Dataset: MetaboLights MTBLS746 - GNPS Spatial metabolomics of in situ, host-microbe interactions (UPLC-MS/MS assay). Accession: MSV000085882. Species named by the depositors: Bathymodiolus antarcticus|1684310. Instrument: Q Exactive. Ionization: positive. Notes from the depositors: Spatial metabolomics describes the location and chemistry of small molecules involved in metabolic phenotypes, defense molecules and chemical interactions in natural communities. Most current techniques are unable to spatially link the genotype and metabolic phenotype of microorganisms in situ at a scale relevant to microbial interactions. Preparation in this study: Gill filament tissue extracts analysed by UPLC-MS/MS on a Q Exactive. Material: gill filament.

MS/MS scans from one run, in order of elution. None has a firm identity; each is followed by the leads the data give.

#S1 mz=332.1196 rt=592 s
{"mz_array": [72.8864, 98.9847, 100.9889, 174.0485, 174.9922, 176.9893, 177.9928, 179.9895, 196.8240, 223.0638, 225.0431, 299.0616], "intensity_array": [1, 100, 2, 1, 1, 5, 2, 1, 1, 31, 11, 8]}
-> Reads as siloxane background ion.

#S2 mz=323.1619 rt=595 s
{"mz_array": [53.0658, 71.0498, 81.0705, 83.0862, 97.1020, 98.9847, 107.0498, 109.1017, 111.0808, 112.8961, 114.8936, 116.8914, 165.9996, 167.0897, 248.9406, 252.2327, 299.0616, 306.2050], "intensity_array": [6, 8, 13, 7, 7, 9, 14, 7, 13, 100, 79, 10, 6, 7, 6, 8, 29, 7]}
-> Fragments with one fitting formula: 111.0808 C7H11O+, 109.1017 C8H13+, 107.0498 C7H7O+, 97.1020 C7H13+, 83.0862 C6H11+, 81.0705 C6H9+, 71.0498 C4H7O+.

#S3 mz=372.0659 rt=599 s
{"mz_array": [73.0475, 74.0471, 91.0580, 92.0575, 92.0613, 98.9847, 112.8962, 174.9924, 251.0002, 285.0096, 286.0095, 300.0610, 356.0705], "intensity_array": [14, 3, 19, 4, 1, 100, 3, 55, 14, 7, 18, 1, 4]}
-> No confident match or formula.

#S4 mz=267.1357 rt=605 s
{"mz_array": [57.0708, 66.9861, 66.9881, 69.0706, 81.0706, 83.0862, 85.0654, 95.0860, 97.1016, 98.9847, 99.0808, 109.1016, 114.8935, 116.8913, 123.1173, 135.1171, 137.0961, 147.1165, 203.1800, 231.1740, 249.1850, 249.2326], "intensity_array": [68, 20, 60, 16, 19, 15, 37, 38, 13, 60, 13, 38, 39, 18, 16, 19, 55, 32, 35, 13, 100, 14], "label": ["C4H9+", "", "", "C5H9+", "C6H9+", "C6H11+", "C5H9O+", "C7H11+", "C7H13+", "C2H4KO2+", "C6H11O+", "C8H13+", "", "", "C9H15+", "C10H15+", "C9H13O+", "C11H15+", "", "", "", ""]}
-> Tentative composition C13H24KO3+. This ion alone may not settle the call.

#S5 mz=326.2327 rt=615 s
{"mz_array": [55.0551, 67.0550, 79.0549, 81.0705, 83.0861, 91.0548, 93.0705, 98.9847, 107.0860, 109.0653, 119.0859, 121.1015, 127.0756, 135.1170, 137.0598, 145.1012, 147.0804, 163.1118, 165.0911, 171.1171, 189.1274, 273.1849], "intensity_array": [9, 8, 20, 15, 20, 8, 20, 40, 9, 16, 8, 33, 8, 19, 100, 12, 8, 15, 8, 9, 12, 13], "label": ["C4H7+", "C5H7+", "C6H7+", "C6H9+", "C6H11+", "C7H7+", "C7H9+", "", "C8H11+", "C7H9O+", "C9H11+", "C9H13+", "C7H11O2+", "C10H15+", "C8H9O2+", "C11H13+", "C10H11O+", "C11H15O+", "C10H13O2+", "C13H15+", "", ""]}
-> Ion C18H32NO4+, likely [M+NH4]+ of C18H28O4; structure open.

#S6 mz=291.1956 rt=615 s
{"mz_array": [67.0550, 79.0549, 81.0705, 93.0704, 95.0861, 107.0495, 107.0859, 109.0652, 119.0858, 121.1015, 135.1170, 137.0599, 145.1013, 163.1119, 171.1169, 189.1275, 199.1120, 227.1794, 245.1901, 255.1744, 273.1849, 291.1954], "intensity_array": [25, 46, 31, 54, 23, 23, 29, 30, 22, 91, 38, 59, 22, 60, 34, 31, 23, 29, 29, 47, 100, 58], "label": ["C5H7+", "C6H7+", "C6H9+", "C7H9+", "C7H11+", "C7H7O+", "C8H11+", "C7H9O+", "C9H11+", "C9H13+", "C10H15+", "C8H9O2+", "C11H13+", "C11H15O+", "C13H15+", "C13H17O+", "", "C17H23+ loss of CH2O2 + H2O", "C17H25O+ loss of CH2O2", "C18H23O+ loss of 2 H2O", "", "C18H27O3+ precursor"]}
-> The ion is C18H27O3+.

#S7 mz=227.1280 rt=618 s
{"mz_array": [55.0551, 57.0707, 66.9836, 67.0550, 69.0342, 69.0706, 81.0705, 83.0862, 87.0447, 93.0705, 95.0861, 97.1017, 107.0860, 109.1017, 121.1014, 123.1171, 135.1170, 141.0911, 149.1327, 151.1483, 163.1484, 191.1797], "intensity_array": [72, 22, 28, 22, 31, 49, 67, 75, 34, 35, 87, 48, 43, 54, 44, 22, 51, 100, 51, 30, 38, 25], "label": ["C4H7+", "C4H9+", "", "C5H7+", "C4H5O+", "C5H9+", "C6H9+", "C6H11+", "C4H7O2+", "C7H9+", "C7H11+", "C7H13+", "C8H11+", "C8H13+", "C9H13+", "C9H15+", "C10H15+ loss of C2H4O4", "C8H13O2+ loss of C4H6O2", "C11H17+ loss of CH2O4", "", "", ""]}
-> Ion C12H19O4+, likely [M+H]+ of C12H18O4; structure open.

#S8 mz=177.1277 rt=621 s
{"mz_array": [59.0500, 91.0548, 93.0705, 95.0860, 98.9847, 100.9889, 107.0859, 117.0702, 119.0858, 121.1015, 131.0857, 135.0805, 135.1170, 149.0234, 149.0962, 159.0804, 159.1170, 162.1040, 177.1275], "intensity_array": [17, 1, 1, 1, 22, 1, 1, 2, 2, 1, 3, 1, 1, 5, 4, 1, 10, 1, 100], "label": ["C3H7O+", "C7H7+ loss of C5H10O", "", "", "", "", "C8H11+ loss of C4H6O", "C9H9+ loss of C3H8O", "C9H11+ loss of C3H6O", "C9H13+ loss of C3H4O", "C10H11+ loss of C2H6O", "", "", "", "C10H13O+ loss of C2H4", "", "C12H15+ loss of H2O", "", "C12H17O+ precursor"]}
-> The ion is C12H17O+.

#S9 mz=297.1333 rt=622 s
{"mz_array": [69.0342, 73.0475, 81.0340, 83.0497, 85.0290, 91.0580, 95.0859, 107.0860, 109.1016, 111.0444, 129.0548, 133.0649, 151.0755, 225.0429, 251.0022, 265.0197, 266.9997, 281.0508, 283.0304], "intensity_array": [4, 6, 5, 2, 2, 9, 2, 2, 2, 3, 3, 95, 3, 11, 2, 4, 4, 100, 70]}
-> The ion is C15H21O6+. A better scan would help confirm this. Some main peaks are unassigned, so the spectrum may be mixed.

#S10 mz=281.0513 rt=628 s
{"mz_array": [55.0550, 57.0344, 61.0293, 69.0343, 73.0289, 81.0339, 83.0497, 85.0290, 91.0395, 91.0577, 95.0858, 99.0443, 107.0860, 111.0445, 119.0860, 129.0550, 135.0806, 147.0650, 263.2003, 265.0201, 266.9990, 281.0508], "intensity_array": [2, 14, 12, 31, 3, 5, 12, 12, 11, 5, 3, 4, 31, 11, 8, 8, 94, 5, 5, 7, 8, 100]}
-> Fragments with one fitting formula: 91.0395 C3H7O3+, 85.0290 C4H5O2+, 81.0339 C5H5O+, 69.0343 C4H5O+.

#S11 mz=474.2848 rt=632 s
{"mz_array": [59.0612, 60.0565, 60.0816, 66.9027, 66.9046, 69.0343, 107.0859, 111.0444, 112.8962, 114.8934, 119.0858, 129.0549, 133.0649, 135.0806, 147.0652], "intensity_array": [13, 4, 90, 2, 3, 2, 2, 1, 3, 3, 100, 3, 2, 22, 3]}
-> Fragments with one fitting formula: 135.0806 C9H11O+, 119.0858 C9H11+.

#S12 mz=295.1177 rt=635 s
{"mz_array": [57.0708, 83.0861, 85.0290, 95.0861, 97.0288, 101.0237, 107.0860, 109.1016, 127.0394, 133.0650, 133.0762, 139.1119, 163.0326, 165.0547, 175.1119, 179.1066, 193.1222, 221.1173, 222.1205, 239.1279, 277.2162], "intensity_array": [20, 10, 37, 10, 16, 19, 4, 7, 4, 100, 73, 10, 45, 4, 11, 4, 14, 40, 4, 11, 11], "label": ["C4H9+", "C6H11+", "C4H5O2+", "C7H11+", "C5H5O2+", "C4H5O3+", "", "C8H13+", "", "C9H9O+", "", "C9H15O+", "", "", "C12H15O+", "C11H15O2+", "C12H17O2+", "C13H17O3+ loss of C2H2O3", "", "C13H19O4+ loss of C2O2", ""]}
-> Tentative composition C15H19O6+.
Chance of each structure for C15H18O6 [M+H]+: 0.08 C=C=Cc1ccc(OC2OC(CO)C(O)C(O)C2O)cc1; 0.04 2-(hydroxymethyl)-6-(3H-inden-1-yloxy)oxane-3,4,5-triol, OCC1OC(OC2=CCc3ccccc32)C(O)C(O)C1O; 0.88 not listed

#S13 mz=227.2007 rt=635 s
{"mz_array": [55.0551, 57.0343, 57.0707, 67.0550, 69.0706, 71.0499, 81.0705, 83.0861, 85.0654, 93.0705, 95.0861, 97.1017, 100.1126, 107.0859, 109.1016, 121.1015, 123.1171, 135.1170, 141.0911, 149.1327, 191.1797, 227.2007], "intensity_array": [23, 19, 21, 24, 34, 22, 40, 32, 25, 21, 75, 29, 24, 25, 64, 38, 26, 54, 18, 32, 39, 100], "label": ["C4H7+", "C3H5O+", "C4H9+", "C5H7+", "C5H9+", "C4H7O+", "C6H9+", "C6H11+", "C5H9O+", "C7H9+", "C7H11+", "C7H13+", "", "C8H11+", "C8H13+", "C9H13+", "C9H15+", "", "C8H13O2+ loss of C6H14", "C11H17+ loss of C3H10O2", "C14H23+ loss of 2 H2O", "C14H27O2+ precursor"]}
-> Ion C14H27O2+, likely [M+H]+ of C14H26O2; structure open.
Chance of each structure for C14H26O2 [M+H]+: 0.06 oxacyclopentadecan-8-one, O=C1CCCCCCCOCCCCCC1; 0.05 14-hydroxytetradec-9-en-2-one, CC(=O)CCCCCCC=CCCCCO; 0.04 tetradeca-5,9-diene-1,14-diol, OCCCCC=CCCC=CCCCCO; 0.85 not listed

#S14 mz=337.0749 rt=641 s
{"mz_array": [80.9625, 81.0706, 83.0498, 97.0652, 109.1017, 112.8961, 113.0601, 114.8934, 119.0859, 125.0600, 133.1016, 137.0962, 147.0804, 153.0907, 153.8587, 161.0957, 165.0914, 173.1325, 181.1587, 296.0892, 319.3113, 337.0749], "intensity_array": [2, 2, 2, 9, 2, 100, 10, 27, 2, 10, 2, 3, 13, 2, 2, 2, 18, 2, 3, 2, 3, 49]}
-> Fragments with one fitting formula: 125.0600 C7H9O2+, 113.0601 C6H9O2+, 97.0652 C6H9O+.

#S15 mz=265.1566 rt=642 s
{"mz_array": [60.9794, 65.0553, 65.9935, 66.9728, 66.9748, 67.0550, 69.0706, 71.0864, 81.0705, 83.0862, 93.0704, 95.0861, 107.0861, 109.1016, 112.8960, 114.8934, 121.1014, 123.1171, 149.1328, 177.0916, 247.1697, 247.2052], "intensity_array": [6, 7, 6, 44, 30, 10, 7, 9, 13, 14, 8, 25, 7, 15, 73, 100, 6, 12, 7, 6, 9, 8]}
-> Tentative composition C14H26KO2+. This ion alone may not settle the call.

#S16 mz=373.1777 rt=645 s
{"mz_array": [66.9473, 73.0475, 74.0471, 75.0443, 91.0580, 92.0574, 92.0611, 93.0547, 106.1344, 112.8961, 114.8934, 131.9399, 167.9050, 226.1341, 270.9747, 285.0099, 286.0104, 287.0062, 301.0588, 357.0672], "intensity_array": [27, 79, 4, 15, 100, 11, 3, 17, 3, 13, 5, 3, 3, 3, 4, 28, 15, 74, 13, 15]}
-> Fragments with one fitting formula: 93.0547 C3H9O3+, 75.0443 C3H7O2+.

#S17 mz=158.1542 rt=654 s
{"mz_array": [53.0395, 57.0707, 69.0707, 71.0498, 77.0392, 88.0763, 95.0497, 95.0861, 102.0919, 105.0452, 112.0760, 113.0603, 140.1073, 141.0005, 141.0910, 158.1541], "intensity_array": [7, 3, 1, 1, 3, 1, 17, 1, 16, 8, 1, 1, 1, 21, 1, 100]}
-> Ion C9H20NO+, likely [M+H]+ of C9H19NO; structure open.

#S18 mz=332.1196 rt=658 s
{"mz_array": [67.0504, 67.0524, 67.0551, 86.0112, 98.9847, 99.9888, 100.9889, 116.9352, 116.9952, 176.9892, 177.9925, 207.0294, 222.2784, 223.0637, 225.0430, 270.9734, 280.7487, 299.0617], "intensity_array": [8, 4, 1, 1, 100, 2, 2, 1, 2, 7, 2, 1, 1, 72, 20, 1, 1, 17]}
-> Reads as siloxane background ion.

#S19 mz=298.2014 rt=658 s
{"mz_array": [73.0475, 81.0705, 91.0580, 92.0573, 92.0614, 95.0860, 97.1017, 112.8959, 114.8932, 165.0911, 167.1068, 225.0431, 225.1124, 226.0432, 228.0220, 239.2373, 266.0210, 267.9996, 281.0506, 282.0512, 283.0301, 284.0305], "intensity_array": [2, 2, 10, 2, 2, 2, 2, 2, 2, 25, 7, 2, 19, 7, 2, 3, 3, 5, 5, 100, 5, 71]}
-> Tentative composition C16H28NO4+. Some main peaks are unassigned, so the spectrum may be mixed.

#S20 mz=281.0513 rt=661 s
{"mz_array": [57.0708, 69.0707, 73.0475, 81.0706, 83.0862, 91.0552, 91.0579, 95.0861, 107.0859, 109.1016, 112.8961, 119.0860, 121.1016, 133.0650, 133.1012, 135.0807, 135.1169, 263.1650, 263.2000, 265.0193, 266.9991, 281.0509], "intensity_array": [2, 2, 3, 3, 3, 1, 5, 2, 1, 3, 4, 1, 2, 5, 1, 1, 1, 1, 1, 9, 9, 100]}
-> Fragments with one fitting formula: 69.0707 C5H9+.

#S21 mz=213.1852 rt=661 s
{"mz_array": [57.0708, 69.0707, 71.0863, 81.0705, 83.0862, 85.0654, 88.0763, 95.0861, 97.0653, 97.1017, 107.0859, 109.1016, 111.1174, 113.0964, 121.1015, 123.1171, 125.0963, 135.1171, 139.1119, 177.1640, 195.1746, 213.1851], "intensity_array": [61, 70, 32, 45, 94, 24, 100, 68, 26, 82, 43, 26, 27, 25, 55, 29, 26, 25, 25, 75, 62, 41], "label": ["C4H9+", "C5H9+", "C5H11+", "C6H9+", "C6H11+", "C5H9O+", "", "C7H11+", "C6H9O+", "C7H13+", "C8H11+", "C8H13+", "C8H15+", "C7H13O+", "", "C9H15+ loss of C4H10O2", "C8H13O+ loss of C5H12O", "C10H15+ loss of C3H10O2", "C9H15O+ loss of C4H10O", "C13H21+ loss of 2 H2O", "C13H23O+ loss of H2O", "C13H25O2+ precursor"]}
-> Ion C13H25O2+, likely [M+H]+ of C13H24O2; structure open.

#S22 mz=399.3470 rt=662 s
{"mz_array": [55.0550, 57.0708, 65.9648, 66.8932, 66.8952, 71.0863, 85.1019, 101.0601, 111.0444, 129.0549, 141.0248, 147.0654, 189.1641, 213.0546, 225.7459, 258.2148, 276.2461, 396.4455, 396.4725], "intensity_array": [3, 45, 3, 15, 29, 96, 47, 68, 82, 100, 3, 24, 3, 7, 3, 21, 4, 4, 4], "label": ["", "C4H9+", "", "", "", "C5H11+", "C6H13+", "C5H9O2+", "C6H7O2+", "C6H9O3+", "", "C6H11O4+", "", "", "", "", "", "", ""]}
-> Ion C24H47O4+, likely [M+H]+ of C24H46O4; structure open. Class: Fatty Acyls.
Chance of each structure for C24H46O4 [M+H]+: 0.16 bis(7-methyloctyl) hexanedioate, CC(C)CCCCCCOC(=O)CCCCC(=O)OCCCCCCC(C)C; 0.03 dinonyl hexanedioate, CCCCCCCCCOC(=O)CCCCC(=O)OCCCCCCCCC; 0.81 not listed
